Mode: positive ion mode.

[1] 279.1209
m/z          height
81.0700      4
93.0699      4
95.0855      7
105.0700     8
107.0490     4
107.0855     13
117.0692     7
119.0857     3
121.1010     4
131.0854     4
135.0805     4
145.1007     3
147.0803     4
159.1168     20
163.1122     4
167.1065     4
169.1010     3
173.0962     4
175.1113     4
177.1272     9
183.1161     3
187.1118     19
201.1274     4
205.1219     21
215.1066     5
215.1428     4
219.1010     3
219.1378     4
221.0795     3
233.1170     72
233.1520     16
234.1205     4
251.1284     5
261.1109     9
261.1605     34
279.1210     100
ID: Precursor loses H2O to 261.1109, CH2O2 to 233.1170, C2H2O3 to 205.1219. Fragments with one fitting formula: 159.1168 C12H15+, 135.0805 C9H11O+, 131.0854 C10H11+, 121.1010 C9H13+, 107.0855 C8H11+, 107.0490 C7H7O+, 105.0700 C8H9+, 95.0855 C7H11+, 93.0699 C7H9+, 81.0700 C6H9+. No confident formula. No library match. Retention time: 3.3 min.

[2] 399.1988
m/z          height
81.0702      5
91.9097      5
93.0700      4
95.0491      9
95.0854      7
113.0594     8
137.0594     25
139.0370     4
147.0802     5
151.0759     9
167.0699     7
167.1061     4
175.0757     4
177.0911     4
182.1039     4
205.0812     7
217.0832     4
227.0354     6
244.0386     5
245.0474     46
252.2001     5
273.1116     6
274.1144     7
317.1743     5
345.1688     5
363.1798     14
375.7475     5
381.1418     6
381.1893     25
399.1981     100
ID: Precursor loses H2O to 381.1893, 3 H2O to 345.1688. Fragments with one fitting formula: 113.0594 C6H9O2+, 95.0854 C7H11+, 95.0491 C6H7O+, 93.0700 C7H9+, 81.0702 C6H9+. No confident formula. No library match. Retention time: 3.5 min.

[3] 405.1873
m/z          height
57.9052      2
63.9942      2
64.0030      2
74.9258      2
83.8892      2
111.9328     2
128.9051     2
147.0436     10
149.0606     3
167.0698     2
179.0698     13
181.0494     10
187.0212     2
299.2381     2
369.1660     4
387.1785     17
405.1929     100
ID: Precursor loses H2O to 387.1785, 2 H2O to 369.1660. Formula candidates: C20H30NaO7+ 0.55. If right, neutral C20H30O7, [M+Na]+. Under C20H30NaO7+: assigned ions: 387.1785 C20H28NaO6+, 187.0212 C5H8NaO6+, 181.0494 C9H9O4+, 179.0698 C10H11O3+, 167.0698 C9H11O3+, 149.0606 C9H9O2+, 147.0436 C9H7O2+. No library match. Retention time: 3.5 min.

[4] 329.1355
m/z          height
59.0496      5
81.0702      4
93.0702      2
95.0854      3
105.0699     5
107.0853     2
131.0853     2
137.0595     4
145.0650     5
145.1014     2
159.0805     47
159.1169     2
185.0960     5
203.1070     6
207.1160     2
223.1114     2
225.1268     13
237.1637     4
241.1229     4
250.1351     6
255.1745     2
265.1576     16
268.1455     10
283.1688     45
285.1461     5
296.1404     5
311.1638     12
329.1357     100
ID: Best ion formula, uncertain: C17H22NaO5+. Retention time: 3.3 min.

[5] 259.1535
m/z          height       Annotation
55.0547      7            C4H7+
57.0339      17           C3H5O+
67.0546      11           C5H7+
69.0701      34           C5H9+
79.0545      9            C6H7+
81.0700      42           C6H9+
83.0492      10           C5H7O+
93.0697      29           C7H9+
95.0855      24           C7H11+
97.0647      19           C6H9O+
97.1012      25           C7H13+
105.0699     6            C8H9+
107.0853     11           C8H11+
111.1168     12           C8H15+
119.0857     5            C9H11+
121.1011     75           C9H13+
131.0856     13           C10H11+
139.1116     100          C9H15O+
140.1149     5
143.0857     6            C11H11+
145.1010     5            C11H13+
149.0960     13           C10H13O+
157.1012     6            C12H13+
167.1067     5            C10H15O2+ (C3H8O3 lost)
171.1163     10
173.0960     5            C12H13O+ (CH10O4 lost)
185.1170     14           C10H17O3+ (C3H6O2 lost)
185.1330     5
195.1168     7
203.1275     91           C10H19O4+ (C3H4O lost)
204.1314     5
213.1278     15
213.1631     13
231.1386     6
241.1590     5
259.1544     59           C13H23O5+ precursor
ID: Best ion formula, uncertain: C13H23O5+. Retention time: 3.5 min.
Chance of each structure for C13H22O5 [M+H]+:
  10-(oxiran-2-ylmethoxy)-10-oxodecanoic acid, O=C(O)CCCCCCCCC(=O)OCC1CO1: 0.25
  something else: 0.75

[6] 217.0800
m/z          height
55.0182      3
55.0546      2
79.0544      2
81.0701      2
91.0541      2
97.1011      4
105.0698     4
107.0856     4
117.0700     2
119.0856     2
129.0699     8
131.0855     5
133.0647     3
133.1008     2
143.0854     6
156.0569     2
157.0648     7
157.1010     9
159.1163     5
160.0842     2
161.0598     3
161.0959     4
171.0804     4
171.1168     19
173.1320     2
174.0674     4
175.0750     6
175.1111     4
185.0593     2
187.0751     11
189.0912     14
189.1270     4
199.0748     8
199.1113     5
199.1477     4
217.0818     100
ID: Fragments with one fitting formula: 157.1010 C12H13+, 143.0854 C11H11+, 131.0855 C10H11+, 129.0699 C10H9+, 117.0700 C9H9+, 105.0698 C8H9+, 91.0541 C7H7+, 79.0544 C6H7+. No confident formula. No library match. Retention time: 3.4 min.

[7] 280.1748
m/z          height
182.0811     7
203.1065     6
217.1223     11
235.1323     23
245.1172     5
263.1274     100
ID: Best ion formula, uncertain: C12H26NO6+. This spectrum alone may not be enough to confirm it. Much of the strong signal is not assigned to this ion. Retention time: 3.1 min.

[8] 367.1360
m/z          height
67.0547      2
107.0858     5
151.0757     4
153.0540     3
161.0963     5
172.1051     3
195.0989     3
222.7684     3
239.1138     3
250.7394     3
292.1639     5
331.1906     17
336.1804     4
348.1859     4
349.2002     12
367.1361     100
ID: Fragments with one fitting formula: 151.0757 C9H11O2+, 107.0858 C8H11+, 67.0547 C5H7+. No confident formula. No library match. Retention time: 3.2 min.

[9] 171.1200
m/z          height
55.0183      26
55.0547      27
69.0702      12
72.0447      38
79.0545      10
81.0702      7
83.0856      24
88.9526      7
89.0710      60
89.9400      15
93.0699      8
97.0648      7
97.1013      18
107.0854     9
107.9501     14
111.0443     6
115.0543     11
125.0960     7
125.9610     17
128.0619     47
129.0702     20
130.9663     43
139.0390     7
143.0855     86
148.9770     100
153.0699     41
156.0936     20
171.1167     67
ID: Best ion formula, uncertain: C10H19S+. This spectrum alone may not be enough to confirm it. Much of the strong signal is not assigned to this ion. Retention time: 3.5 min.

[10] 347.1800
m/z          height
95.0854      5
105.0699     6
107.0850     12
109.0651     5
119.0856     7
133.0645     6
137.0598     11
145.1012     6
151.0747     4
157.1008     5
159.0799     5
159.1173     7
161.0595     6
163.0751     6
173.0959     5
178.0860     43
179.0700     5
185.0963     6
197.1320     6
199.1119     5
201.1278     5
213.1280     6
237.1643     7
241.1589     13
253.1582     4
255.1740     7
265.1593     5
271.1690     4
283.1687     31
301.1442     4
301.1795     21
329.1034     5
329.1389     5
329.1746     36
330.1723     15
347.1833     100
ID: Fragments with one fitting formula: 159.0799 C11H11O+, 157.1008 C12H13+, 145.1012 C11H13+, 137.0598 C8H9O2+, 119.0856 C9H11+, 109.0651 C7H9O+, 107.0850 C8H11+, 105.0699 C8H9+, 95.0854 C7H11+. No confident formula. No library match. Retention time: 3.3 min.

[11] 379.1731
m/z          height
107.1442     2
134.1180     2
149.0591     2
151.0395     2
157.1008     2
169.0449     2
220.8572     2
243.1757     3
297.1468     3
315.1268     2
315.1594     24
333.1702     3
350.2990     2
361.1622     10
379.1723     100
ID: Precursor loses H2O to 361.1622. Fragments with one fitting formula: 157.1008 C12H13+, 134.1180 C6H16NO2+. No confident formula. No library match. Retention time: 3.2 min.

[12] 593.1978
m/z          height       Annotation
140.9575     4            C3H2KO4+
175.0366     70           C5H12KO4+
179.9389     3
219.0625     4            C7H16KO5+
245.0691     6
263.0804     5
385.1236     12
399.1412     7            C17H28KO8+
482.4315     4
593.1991     100          C27H38KO12+ precursor
ID: Best ion formula, uncertain: C27H38KO12+. This ion alone may not settle the call. Retention time: 3.3 min.

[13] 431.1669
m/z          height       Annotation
189.0525     5            C9H10NaO3+
219.0634     6            C10H12NaO4+
234.0861     91           C11H15NaO4+•
235.0909     8
389.1918     10
431.1674     100          C21H28NaO8+ precursor
ID: [M+Na]+ of C21H28O8; best candidate, uncertain: COc1cc(C(O)C(CO)Oc2c(OC)cc(CCCO)cc2OC)ccc1O. Retention time: 3.3 min.
Chance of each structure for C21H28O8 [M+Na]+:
  COc1cc(C(O)C(CO)Oc2c(OC)cc(CCCO)cc2OC)ccc1O: 0.65
  COc1cc(C(O)CCO)cc(Oc2c(OC)cc(CCCO)cc2OC)c1O: 0.03
  something else: 0.32

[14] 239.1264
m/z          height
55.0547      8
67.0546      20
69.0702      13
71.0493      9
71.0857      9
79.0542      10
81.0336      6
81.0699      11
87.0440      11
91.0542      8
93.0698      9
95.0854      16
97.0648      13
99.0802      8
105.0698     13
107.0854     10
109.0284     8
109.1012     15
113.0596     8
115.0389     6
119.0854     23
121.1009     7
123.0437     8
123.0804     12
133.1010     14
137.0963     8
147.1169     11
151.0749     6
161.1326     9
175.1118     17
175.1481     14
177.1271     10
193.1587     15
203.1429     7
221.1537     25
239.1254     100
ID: Precursor loses CH2O2 + H2O to 175.1118, C5H8O4 to 107.0854, C6H10O4 to 93.0698. Fragments with one fitting formula: 161.1326 C12H17+, 147.1169 C11H15+, 137.0963 C9H13O+, 133.1010 C10H13+, 123.0804 C8H11O+, 123.0437 C7H7O2+, 121.1009 C9H13+, 119.0854 C9H11+, 115.0389 C5H7O3+, 113.0596 C6H9O2+, 109.1012 C8H13+, 109.0284 C6H5O2+, 107.0854 C8H11+, 105.0698 C8H9+, 99.0802 C6H11O+, 97.0648 C6H9O+, 95.0854 C7H11+, 93.0698 C7H9+, 91.0542 C7H7+, 87.0440 C4H7O2+, 81.0699 C6H9+, 81.0336 C5H5O+, 79.0542 C6H7+, 71.0857 C5H11+, 71.0493 C4H7O+, 69.0702 C5H9+, 67.0546 C5H7+, 55.0547 C4H7+. No confident formula. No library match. Retention time: 3.4 min.

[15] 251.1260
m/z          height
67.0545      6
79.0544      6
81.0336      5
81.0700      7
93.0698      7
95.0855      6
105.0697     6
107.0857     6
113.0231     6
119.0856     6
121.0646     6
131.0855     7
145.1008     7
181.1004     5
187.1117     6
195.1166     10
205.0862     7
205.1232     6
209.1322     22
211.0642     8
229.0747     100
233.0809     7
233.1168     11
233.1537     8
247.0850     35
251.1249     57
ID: Precursor loses H2O to 233.1168. Fragments with one fitting formula: 145.1008 C11H13+, 131.0855 C10H11+, 121.0646 C8H9O+, 119.0856 C9H11+, 113.0231 C5H5O3+, 107.0857 C8H11+, 105.0697 C8H9+, 95.0855 C7H11+, 93.0698 C7H9+, 81.0700 C6H9+, 81.0336 C5H5O+, 79.0544 C6H7+, 67.0545 C5H7+. No confident formula. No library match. Retention time: 3.4 min.

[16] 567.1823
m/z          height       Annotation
205.0470     100          C9H10NaO4+
219.0631     27           C10H12NaO4+
567.1848     12           C28H32NaO11+ precursor
ID: Best ion formula, uncertain: C28H32NaO11+. This ion alone may not settle the call. Retention time: 3.2 min.

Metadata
MS platform: Q Exactive
Preparation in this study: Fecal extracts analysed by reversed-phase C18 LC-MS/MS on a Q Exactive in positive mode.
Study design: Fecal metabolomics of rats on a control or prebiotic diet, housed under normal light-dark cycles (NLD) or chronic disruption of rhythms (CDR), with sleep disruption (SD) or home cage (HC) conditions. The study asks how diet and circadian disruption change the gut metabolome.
Run details: run type: medium control
Data set: ONR Primary - Rat - fecal
Tags: ONR, Stool, metabolomics, sleep, GNPS
Repository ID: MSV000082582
